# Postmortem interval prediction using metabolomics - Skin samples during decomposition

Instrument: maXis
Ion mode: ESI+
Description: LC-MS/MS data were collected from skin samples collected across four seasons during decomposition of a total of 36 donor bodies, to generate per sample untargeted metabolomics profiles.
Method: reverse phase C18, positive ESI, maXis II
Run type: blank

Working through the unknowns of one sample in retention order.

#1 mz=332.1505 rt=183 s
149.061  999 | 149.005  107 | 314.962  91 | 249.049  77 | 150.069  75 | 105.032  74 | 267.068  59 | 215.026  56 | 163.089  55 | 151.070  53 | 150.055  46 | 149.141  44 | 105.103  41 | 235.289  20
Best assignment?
Ion formula C18H22NO5+; adduct and structure open. This scan alone may not settle the call. (p = 0.96).
Chance of each structure for C18H18O5 [M+NH4]+: Diethylene glycol dibenzoate, O=C(OCCOCCOC(=O)c1ccccc1)c1ccccc1, p=0.30; none of these, p=0.70
Annotated peaks: 105.032: C7H5O+; 149.061: C9H9O2+; 150.055: C8H8NO2+

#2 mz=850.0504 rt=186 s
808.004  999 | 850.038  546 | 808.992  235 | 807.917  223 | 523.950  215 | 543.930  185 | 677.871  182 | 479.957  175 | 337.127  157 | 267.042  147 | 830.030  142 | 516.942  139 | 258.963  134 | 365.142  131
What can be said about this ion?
Neutral losses: C3H6 to 808.004. Formula: undetermined. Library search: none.

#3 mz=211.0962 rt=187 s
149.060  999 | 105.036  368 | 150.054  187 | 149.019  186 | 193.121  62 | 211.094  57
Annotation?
[M+H]+ of C11H14O4, probably 2-(2-Hydroxyethoxy)ethyl benzoate, O=C(OCCOCCO)c1ccccc1. Likely class: Benzene and substituted derivatives. This scan alone may not settle the call. (p = 0.77).
Chance of each structure for C11H14O4 [M+H]+: 2-(2-Hydroxyethoxy)ethyl benzoate, O=C(OCCOCCO)c1ccccc1, p=0.77; none of these, p=0.23
Annotated peaks: 149.060: C9H9O2+ (*CCOC(=O)c1ccccc1)
